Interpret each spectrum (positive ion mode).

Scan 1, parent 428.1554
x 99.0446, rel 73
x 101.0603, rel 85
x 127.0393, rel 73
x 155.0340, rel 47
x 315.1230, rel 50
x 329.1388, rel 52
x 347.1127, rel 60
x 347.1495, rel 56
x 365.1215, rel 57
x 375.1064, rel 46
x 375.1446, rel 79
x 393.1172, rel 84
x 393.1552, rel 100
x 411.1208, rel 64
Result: Peaks explained: 347.1127 C18H19O7+, 315.1230 C18H19O5+, 155.0340 C7H7O4+, 127.0393 C6H7O3+, 101.0603 C5H9O2+, 99.0446 C5H7O2+. Likely formula C19H22O10 ([M+NH4]+, ion C19H26NO10+). (p = 0.94). Retention time: 255 s.

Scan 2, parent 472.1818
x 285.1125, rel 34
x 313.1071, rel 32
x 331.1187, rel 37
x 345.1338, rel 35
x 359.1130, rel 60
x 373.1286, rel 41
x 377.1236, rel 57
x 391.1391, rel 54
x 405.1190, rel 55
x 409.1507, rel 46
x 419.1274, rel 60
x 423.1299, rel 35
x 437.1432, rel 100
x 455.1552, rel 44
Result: Likely formula C21H26O11 ([M+NH4]+, ion C21H30NO11+). (p = 0.98). Retention time: 259 s.

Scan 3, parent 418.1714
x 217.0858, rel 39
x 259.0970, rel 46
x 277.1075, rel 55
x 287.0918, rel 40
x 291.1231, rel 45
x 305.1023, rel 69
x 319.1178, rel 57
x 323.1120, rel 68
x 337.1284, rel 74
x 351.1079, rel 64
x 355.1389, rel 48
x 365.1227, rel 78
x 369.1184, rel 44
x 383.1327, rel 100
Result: Fragment formulas: 337.1284 C17H21O7+, 305.1023 C16H17O6+. Likely formula C18H24O10 ([M+NH4]+, ion C18H28NO10+). (p = 0.94). Retention time: 259 s.

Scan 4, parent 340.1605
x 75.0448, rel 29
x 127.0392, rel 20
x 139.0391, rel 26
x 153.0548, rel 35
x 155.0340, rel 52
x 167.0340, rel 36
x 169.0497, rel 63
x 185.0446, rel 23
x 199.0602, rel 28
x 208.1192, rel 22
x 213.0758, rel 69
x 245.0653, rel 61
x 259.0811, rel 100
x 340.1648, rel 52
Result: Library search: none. No confident formula. Precursor loses C5H8O4 to 208.1192. Small ions: 139.0391 C7H7O3+, 127.0392 C6H7O3+, 75.0448 C3H7O2+. Retention time: 266 s.

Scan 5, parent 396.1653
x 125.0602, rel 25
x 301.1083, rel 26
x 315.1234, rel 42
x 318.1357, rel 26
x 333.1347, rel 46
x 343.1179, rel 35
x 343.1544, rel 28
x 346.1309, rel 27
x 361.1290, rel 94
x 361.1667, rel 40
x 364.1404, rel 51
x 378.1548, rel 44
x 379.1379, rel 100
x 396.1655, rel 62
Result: Fragments: 378.1548 C19H24NO7+, 364.1404 C18H22NO7+, 361.1290 C19H21O7+, 333.1347 C18H21O6+. Composition C19H26NO8+; not identified further. (p = 0.98). Retention time: 267 s.

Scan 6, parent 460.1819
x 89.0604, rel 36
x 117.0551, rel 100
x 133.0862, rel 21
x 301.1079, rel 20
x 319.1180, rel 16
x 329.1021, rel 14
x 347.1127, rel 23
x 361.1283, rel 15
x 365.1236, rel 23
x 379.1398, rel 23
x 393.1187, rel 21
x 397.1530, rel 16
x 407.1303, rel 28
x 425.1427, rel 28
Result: Assigned ions: 117.0551 C5H9O3+, 89.0604 C4H9O2+. Likely formula C20H26O11 ([M+NH4]+, ion C20H30NO11+). (p = 0.75). Retention time: 268 s.

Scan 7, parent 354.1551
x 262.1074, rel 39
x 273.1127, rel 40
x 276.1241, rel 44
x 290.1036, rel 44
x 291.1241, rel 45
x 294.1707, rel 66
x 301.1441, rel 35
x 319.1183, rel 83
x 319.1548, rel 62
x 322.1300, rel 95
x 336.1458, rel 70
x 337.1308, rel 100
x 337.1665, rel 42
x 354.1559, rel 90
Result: Composition C17H24NO7+; not identified further. (p = 1.00). Retention time: 268 s.

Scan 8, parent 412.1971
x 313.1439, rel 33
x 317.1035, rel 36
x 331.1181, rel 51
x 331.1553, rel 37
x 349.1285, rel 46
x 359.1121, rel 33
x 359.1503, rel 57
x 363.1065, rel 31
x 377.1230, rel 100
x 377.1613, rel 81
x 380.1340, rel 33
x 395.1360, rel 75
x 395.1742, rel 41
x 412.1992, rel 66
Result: Fragment formulas: 377.1613 C20H25O7+, 359.1503 C20H23O6+, 349.1285 C18H21O7+, 331.1181 C18H19O6+. Composition C20H30NO8+; not identified further. (p = 0.99). Retention time: 270 s.

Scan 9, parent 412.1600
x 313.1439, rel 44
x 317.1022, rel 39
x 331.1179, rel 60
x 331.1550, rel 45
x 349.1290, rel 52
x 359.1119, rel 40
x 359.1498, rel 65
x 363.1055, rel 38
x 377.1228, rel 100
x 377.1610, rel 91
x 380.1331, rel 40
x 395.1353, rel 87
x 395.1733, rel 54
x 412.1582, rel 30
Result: Assigned ions: 395.1353 C19H23O9+, 349.1290 C18H21O7+, 331.1179 C18H19O6+. Composition C19H26NO9+; not identified further. Retention time: 271 s.

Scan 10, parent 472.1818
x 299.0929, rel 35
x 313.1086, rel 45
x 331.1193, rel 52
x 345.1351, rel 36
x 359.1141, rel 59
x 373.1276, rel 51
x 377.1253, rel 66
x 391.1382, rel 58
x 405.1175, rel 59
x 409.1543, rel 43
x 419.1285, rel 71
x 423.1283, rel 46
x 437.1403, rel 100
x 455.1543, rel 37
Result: Assigned ions: 377.1253 C19H21O8+, 359.1141 C19H19O7+, 345.1351 C19H21O6+, 331.1193 C18H19O6+, 313.1086 C18H17O5+. Composition C21H30NO11+; not identified further. Retention time: 271 s.

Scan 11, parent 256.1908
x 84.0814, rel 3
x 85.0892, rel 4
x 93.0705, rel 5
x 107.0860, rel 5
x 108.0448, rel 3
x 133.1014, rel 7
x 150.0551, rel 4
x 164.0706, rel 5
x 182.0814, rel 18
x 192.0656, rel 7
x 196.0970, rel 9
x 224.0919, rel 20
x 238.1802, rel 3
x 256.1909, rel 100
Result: Best ion formula, uncertain: C14H26NO3+. This scan alone may not settle the call. Retention time: 274 s.

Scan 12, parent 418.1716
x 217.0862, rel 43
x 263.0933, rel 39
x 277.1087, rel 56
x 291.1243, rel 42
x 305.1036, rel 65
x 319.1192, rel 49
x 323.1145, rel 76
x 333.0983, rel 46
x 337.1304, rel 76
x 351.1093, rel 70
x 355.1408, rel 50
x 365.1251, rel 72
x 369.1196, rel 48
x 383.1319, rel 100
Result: Assigned ions: 365.1251 C18H21O8+, 351.1093 C17H19O8+, 337.1304 C17H21O7+, 323.1145 C16H19O7+, 305.1036 C16H17O6+, 277.1087 C15H17O5+. Likely formula C18H24O10 ([M+NH4]+, ion C18H28NO10+). (p = 0.94). Retention time: 274 s.

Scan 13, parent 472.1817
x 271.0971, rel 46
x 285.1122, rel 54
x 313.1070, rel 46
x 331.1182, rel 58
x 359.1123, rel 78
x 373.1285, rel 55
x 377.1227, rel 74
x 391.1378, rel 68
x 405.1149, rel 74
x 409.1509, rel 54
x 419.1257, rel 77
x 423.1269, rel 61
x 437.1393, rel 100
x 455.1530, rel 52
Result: Composition C21H30NO11+; not identified further. Retention time: 278 s.

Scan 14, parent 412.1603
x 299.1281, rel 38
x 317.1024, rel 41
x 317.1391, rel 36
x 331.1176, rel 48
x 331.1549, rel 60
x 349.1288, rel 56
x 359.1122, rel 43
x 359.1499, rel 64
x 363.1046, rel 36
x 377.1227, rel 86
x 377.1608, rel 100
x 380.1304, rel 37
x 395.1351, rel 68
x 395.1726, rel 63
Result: Composition C19H26NO9+; not identified further. (p = 0.94). Retention time: 279 s.

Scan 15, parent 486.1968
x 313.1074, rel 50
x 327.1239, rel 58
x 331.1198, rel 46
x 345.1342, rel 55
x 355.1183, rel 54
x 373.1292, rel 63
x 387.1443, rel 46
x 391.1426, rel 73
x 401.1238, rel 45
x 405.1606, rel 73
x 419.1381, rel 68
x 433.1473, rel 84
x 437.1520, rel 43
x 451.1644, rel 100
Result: Likely formula C22H28O11 ([M+NH4]+, ion C22H32NO11+). Retention time: 279 s.

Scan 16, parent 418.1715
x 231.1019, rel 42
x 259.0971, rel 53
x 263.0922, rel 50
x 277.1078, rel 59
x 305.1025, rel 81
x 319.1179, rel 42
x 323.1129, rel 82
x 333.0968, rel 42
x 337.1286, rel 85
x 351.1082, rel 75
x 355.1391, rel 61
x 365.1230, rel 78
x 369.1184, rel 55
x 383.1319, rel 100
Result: Likely formula C18H24O10 ([M+NH4]+, ion C18H28NO10+). (p = 0.94). Retention time: 280 s.

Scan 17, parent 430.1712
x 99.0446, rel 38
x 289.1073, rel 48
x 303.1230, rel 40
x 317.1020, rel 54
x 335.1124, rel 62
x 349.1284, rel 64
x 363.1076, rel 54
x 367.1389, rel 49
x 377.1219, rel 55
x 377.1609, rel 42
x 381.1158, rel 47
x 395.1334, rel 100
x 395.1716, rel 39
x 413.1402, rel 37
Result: Likely formula C19H24O10 ([M+NH4]+, ion C19H28NO10+). (p = 0.97). Retention time: 281 s.

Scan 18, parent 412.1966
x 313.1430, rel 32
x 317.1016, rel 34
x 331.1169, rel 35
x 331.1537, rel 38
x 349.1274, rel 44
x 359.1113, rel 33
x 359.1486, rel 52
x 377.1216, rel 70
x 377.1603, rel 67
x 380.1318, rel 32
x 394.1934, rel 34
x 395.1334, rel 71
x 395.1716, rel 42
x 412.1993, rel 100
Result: Composition C20H30NO8+; not identified further. This scan alone may not settle the call. Retention time: 282 s.

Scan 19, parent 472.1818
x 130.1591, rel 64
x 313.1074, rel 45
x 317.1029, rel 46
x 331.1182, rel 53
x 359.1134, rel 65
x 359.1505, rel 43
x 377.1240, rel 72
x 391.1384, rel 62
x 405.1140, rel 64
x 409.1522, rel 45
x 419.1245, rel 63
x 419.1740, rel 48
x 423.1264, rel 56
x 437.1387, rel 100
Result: Fragments: 377.1240 C19H21O8+, 359.1134 C19H19O7+, 331.1182 C18H19O6+. Composition C21H30NO11+; not identified further. (p = 1.00). Retention time: 284 s.

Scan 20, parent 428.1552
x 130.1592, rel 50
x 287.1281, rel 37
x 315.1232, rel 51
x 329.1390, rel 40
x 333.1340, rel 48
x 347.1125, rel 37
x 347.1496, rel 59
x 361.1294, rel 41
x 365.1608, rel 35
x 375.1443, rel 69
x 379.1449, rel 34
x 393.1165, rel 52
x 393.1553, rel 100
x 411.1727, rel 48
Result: Composition C19H26NO10+; not identified further. Retention time: 286 s.

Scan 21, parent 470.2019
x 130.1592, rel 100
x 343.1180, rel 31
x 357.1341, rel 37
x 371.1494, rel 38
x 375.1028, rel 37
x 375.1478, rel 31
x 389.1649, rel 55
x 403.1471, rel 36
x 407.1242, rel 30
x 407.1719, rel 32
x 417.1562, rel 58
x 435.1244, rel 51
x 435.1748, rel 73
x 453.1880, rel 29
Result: Fragments: 417.1562 C22H25O8+, 371.1494 C21H23O6+, 357.1341 C20H21O6+. Composition C22H32NO10+; not identified further. Retention time: 287 s.

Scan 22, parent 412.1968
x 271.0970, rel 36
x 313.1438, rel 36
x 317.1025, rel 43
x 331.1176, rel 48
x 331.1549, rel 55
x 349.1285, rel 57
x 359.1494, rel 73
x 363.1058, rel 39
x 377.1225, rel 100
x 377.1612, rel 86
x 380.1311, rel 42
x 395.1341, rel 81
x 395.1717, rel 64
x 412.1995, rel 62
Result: Composition C20H30NO8+; not identified further. (p = 0.99). Retention time: 287 s.

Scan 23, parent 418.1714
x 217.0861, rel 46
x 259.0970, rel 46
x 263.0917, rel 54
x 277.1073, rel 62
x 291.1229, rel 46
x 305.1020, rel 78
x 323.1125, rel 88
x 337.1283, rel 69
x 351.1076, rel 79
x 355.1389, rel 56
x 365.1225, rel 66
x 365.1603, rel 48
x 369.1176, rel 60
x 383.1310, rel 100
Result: Likely formula C18H24O10 ([M+NH4]+, ion C18H28NO10+). (p = 0.94). Retention time: 289 s.

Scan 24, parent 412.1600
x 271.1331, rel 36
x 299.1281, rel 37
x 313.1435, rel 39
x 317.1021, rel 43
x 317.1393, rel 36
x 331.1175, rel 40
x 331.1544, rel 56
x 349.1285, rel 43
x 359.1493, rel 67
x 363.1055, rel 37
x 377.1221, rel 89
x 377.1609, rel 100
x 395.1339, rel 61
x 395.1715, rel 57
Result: Peaks explained: 395.1339 C19H23O9+, 349.1285 C18H21O7+. Composition C19H26NO9+; not identified further. Retention time: 292 s.

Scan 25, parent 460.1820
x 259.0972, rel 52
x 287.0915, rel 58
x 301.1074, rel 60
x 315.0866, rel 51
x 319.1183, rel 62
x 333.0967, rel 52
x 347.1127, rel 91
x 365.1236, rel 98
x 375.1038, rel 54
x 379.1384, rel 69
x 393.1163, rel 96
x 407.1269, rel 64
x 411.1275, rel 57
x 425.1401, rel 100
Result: Assigned ions: 365.1236 C18H21O8+, 347.1127 C18H19O7+, 319.1183 C17H19O6+, 315.0866 C17H15O6+, 301.1074 C17H17O5+. Likely formula C20H26O11 ([M+NH4]+, ion C20H30NO11+). Retention time: 293 s.

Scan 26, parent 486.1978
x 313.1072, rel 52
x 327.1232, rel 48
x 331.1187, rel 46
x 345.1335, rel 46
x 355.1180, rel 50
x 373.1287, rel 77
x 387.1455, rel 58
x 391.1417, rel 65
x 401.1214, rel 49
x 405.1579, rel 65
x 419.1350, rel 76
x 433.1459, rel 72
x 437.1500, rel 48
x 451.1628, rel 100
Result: Composition C22H32NO11+; not identified further. Retention time: 294 s.

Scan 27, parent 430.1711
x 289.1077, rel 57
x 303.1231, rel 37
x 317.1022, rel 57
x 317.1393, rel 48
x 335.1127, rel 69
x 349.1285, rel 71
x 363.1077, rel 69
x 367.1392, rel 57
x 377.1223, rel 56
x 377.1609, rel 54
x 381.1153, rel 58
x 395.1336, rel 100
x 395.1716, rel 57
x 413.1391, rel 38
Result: Likely formula C19H24O10 ([M+NH4]+, ion C19H28NO10+). (p = 0.98). Retention time: 295 s.

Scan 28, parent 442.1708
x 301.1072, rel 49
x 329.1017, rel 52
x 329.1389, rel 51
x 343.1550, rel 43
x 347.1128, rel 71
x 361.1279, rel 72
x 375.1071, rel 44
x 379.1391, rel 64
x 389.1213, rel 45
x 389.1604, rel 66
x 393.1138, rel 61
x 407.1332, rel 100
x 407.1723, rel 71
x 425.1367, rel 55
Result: Likely formula C20H24O10 ([M+NH4]+, ion C20H28NO10+). Retention time: 295 s.

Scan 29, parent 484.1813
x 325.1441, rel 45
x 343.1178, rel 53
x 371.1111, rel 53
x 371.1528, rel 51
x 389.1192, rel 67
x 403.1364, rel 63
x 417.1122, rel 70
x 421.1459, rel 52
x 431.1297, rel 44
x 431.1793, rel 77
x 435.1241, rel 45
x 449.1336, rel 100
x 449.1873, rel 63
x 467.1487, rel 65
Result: Best ion formula, uncertain: C22H30NO11+. Retention time: 296 s.

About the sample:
Source given for the study: environmental samples
MS platform: Q Exactive
Preparation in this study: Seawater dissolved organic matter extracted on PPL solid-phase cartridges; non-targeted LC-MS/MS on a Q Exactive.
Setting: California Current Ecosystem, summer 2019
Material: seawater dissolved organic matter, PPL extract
Extract: PPL solid-phase extraction
Title: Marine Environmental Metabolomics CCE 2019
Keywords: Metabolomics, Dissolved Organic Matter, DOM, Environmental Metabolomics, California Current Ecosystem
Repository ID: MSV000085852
